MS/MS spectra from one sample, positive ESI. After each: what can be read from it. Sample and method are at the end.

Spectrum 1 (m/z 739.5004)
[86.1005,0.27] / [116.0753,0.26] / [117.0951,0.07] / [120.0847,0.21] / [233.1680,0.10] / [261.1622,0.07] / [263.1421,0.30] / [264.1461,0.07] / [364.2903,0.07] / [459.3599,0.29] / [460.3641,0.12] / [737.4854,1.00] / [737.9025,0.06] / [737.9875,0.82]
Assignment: Ion formula probably C42H67N4O7+. This scan alone may not settle the call. Eluted at 472 s.

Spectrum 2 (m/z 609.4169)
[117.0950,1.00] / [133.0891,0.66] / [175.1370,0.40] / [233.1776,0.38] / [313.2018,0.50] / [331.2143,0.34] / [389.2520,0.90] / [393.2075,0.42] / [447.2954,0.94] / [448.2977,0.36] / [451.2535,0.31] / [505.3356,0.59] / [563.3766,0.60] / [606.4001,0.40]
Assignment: Losses from the precursor: C2H6O to 563.3766. Eluted at 529 s.

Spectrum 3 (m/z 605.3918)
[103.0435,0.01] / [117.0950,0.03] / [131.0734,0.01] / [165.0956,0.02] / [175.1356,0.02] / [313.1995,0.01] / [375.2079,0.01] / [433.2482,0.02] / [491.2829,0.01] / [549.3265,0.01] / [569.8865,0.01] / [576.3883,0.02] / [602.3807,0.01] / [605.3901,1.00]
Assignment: Losses from the precursor: C4H8 to 549.3265. Eluted at 467 s.

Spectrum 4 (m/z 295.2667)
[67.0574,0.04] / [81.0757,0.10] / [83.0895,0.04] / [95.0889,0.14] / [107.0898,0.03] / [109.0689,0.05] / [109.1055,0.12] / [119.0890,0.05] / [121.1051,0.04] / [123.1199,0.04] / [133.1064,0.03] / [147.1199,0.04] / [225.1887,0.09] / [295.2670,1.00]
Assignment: Ion formula probably C19H35O2+. This scan alone may not settle the call. Eluted at 444 s.

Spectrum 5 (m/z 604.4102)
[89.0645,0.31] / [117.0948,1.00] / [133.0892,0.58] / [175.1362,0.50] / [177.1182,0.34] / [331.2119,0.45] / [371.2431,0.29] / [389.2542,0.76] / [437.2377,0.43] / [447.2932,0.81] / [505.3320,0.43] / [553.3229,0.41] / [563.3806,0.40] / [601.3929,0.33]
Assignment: Ion formula probably C28H62NO10S+. This spectrum alone may not be enough to confirm it. Eluted at 518 s.

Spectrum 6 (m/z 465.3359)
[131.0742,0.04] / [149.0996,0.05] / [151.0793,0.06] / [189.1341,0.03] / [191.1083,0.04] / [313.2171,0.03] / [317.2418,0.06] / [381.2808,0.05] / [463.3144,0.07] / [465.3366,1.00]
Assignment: Ion formula C29H46NaO3+; adduct and structure open. This ion alone may not settle the call. Eluted at 442 s.

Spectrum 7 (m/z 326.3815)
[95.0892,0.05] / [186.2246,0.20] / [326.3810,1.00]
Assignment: Ion formula probably C22H48N+. This scan alone may not settle the call. Eluted at 457 s.

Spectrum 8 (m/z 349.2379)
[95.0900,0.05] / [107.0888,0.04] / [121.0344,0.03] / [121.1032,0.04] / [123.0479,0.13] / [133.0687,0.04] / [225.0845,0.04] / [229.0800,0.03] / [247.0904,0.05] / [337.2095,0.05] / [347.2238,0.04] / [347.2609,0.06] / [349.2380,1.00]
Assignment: Ion formula probably C21H33O4+. This scan alone may not settle the call. Eluted at 415 s.

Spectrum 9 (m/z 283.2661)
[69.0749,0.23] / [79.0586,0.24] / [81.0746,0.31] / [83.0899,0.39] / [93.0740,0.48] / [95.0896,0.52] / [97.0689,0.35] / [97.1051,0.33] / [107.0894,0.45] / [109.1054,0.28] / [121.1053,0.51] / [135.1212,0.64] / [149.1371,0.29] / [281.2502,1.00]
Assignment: Ion formula probably C18H35O2+. Some main peaks are unassigned, so the spectrum may be mixed. Eluted at 435 s.

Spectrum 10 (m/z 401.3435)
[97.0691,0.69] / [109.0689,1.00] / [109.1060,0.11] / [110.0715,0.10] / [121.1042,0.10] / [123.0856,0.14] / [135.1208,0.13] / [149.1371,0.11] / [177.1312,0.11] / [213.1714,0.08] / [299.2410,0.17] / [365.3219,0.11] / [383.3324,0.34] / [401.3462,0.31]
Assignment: Likely formula C27H44O2 ([M+H]+, ion C27H45O2+). Some main peaks are unassigned, so the spectrum may be mixed. Eluted at 491 s.

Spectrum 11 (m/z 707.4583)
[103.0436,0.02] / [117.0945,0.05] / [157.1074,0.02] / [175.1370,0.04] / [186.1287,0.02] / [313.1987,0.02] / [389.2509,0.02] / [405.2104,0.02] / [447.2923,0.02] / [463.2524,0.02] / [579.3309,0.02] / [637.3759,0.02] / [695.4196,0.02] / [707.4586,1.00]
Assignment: Ion formula probably C34H68NaO13+. This scan alone may not settle the call. Eluted at 488 s.

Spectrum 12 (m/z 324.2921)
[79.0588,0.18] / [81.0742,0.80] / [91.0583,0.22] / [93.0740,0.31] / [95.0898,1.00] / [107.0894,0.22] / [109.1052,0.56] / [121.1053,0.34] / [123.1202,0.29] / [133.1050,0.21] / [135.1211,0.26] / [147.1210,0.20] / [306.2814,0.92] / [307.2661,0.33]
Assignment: Ion formula probably C20H38NO2+. This scan alone may not settle the call. Some main peaks are unassigned, so the spectrum may be mixed. Eluted at 435 s.

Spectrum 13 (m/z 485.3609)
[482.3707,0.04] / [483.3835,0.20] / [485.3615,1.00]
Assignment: Ion formula C29H50NaO4+; adduct and structure open. This ion alone may not settle the call. Eluted at 504 s.

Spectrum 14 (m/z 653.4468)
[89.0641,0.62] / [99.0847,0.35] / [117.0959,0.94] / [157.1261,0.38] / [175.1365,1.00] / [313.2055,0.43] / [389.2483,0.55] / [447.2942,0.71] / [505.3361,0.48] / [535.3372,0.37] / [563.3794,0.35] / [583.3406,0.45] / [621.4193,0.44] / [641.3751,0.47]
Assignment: Losses from the precursor: CH4O to 621.4193. Eluted at 525 s.

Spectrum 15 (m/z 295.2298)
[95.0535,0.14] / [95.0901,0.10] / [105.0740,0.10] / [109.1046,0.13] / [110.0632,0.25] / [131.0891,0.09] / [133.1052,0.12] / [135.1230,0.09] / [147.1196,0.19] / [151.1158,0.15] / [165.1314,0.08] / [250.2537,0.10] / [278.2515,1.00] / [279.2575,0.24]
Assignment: Ion formula probably C18H31O3+. This scan alone may not settle the call. Some main peaks are unassigned, so the spectrum may be mixed. Eluted at 421 s.

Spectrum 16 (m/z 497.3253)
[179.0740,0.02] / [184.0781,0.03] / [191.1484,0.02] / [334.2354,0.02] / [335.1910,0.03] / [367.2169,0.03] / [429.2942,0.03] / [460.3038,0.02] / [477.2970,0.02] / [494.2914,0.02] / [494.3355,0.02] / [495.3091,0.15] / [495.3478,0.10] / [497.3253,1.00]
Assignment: Ion formula probably C29H46NaO5+. This scan alone may not settle the call. Eluted at 419 s.

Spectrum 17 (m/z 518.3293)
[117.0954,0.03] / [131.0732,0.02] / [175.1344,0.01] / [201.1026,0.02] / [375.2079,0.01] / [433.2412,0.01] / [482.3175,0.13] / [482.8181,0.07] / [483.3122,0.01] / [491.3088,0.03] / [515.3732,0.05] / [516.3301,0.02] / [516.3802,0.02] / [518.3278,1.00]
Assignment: Ion formula probably C26H49NO7P+. This scan alone may not settle the call. Eluted at 424 s.

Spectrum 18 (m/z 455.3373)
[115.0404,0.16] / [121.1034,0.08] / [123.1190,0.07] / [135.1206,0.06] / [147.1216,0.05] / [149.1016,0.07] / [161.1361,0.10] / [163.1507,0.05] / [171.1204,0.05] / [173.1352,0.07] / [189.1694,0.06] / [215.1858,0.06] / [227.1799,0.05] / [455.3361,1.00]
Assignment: Ion formula C24H48NaO6+; adduct and structure open. This scan alone may not settle the call. Eluted at 441 s.

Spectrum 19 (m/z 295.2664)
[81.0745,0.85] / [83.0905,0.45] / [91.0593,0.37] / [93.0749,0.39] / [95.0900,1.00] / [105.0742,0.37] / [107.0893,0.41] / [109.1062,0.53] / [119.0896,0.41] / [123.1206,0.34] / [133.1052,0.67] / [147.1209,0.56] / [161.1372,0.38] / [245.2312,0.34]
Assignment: Ion formula probably C19H35O2+. Some main peaks are unassigned, so the spectrum may be mixed. Eluted at 468 s.

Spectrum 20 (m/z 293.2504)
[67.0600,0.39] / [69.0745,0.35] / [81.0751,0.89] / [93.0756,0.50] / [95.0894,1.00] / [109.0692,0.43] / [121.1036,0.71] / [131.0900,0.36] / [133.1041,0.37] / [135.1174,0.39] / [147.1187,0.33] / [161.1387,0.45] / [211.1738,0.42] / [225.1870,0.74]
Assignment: Ion formula probably C19H33O2+. Some main peaks are unassigned, so the spectrum may be mixed. Eluted at 447 s.

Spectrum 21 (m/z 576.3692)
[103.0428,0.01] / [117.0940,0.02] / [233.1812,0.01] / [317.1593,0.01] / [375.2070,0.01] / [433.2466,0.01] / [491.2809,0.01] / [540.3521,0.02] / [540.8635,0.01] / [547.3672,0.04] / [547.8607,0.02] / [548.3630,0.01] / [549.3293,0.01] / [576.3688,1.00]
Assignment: Losses from the precursor: 2 H2O to 540.3521. Eluted at 455 s.

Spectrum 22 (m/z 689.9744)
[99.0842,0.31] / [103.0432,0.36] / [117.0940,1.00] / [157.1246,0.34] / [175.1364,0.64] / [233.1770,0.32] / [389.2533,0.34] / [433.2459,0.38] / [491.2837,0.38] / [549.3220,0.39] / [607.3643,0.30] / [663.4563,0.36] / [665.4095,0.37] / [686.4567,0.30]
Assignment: No confident match or formula. Eluted at 503 s.

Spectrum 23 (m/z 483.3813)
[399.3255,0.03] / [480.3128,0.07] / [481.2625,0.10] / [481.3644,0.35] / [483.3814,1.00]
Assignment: Ion formula probably C30H52NaO3+. This scan alone may not settle the call. Eluted at 489 s.

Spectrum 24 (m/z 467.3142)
[149.0995,0.01] / [151.0776,0.02] "C9H11O2+" / [189.1278,0.02] / [315.2311,0.01] / [317.2470,0.16] / [318.2505,0.03] / [339.2242,0.03] / [357.2307,0.02] / [464.3035,0.01] / [465.2539,0.01] / [465.2999,0.05] / [467.3142,1.00] "precursor"
Assignment: Ion formula probably C28H44NaO4+. This scan alone may not settle the call. Confidence 0.78. Eluted at 434 s.

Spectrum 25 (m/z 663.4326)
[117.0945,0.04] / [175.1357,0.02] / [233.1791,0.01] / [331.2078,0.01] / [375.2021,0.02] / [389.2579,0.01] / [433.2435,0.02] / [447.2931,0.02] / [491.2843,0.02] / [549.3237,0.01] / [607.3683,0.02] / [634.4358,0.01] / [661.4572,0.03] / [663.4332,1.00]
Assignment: Losses from the precursor: C4H8 to 607.3683. Eluted at 491 s.

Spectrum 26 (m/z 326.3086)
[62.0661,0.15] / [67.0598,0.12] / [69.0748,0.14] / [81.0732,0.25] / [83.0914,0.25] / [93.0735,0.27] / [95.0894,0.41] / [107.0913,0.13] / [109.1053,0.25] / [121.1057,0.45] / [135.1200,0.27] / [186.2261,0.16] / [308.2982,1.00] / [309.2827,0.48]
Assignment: Likely formula C20H39NO2 ([M+H]+, ion C20H40NO2+). Some main peaks are unassigned, so the spectrum may be mixed. Eluted at 463 s.

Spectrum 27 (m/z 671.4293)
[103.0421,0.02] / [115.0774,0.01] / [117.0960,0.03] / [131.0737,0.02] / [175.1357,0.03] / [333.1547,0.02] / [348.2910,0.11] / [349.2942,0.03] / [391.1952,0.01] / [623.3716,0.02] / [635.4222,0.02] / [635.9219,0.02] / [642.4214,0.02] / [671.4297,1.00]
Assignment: Unknown. Eluted at 462 s.

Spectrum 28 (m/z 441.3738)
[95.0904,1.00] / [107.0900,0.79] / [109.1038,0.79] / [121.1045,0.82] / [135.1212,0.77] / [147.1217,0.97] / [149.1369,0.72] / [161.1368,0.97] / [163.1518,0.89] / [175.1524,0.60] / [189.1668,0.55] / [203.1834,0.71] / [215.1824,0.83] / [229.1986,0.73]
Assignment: Ion formula C30H49O2+; adduct and structure open. This scan alone may not settle the call. Some main peaks are unassigned, so the spectrum may be mixed. Eluted at 460 s.

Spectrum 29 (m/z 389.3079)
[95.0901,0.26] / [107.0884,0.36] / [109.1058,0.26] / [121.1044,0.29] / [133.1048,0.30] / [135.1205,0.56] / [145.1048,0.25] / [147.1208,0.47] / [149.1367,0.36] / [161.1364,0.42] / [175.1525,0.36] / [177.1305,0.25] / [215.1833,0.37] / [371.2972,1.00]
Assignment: Ion formula C25H41O3+; adduct and structure open. This scan alone may not settle the call. Some main peaks are unassigned, so the spectrum may be mixed. Eluted at 421 s.

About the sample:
Sample origin: Mus musculus
Instrument: impact
Study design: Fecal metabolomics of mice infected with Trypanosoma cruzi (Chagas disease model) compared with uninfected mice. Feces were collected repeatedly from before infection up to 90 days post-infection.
Treatment: Trypanosoma cruzi infection (CL+Luc)
Time: day 24 post-infection
Method: LC-MS C18 positive ESI, maXis Impact
Infection phase: post
Extract: 50% methanol
Latitude and longitude as deposited: 32.84 N, 117.26 W
Material: feces
Health: Chagas disease (infected)
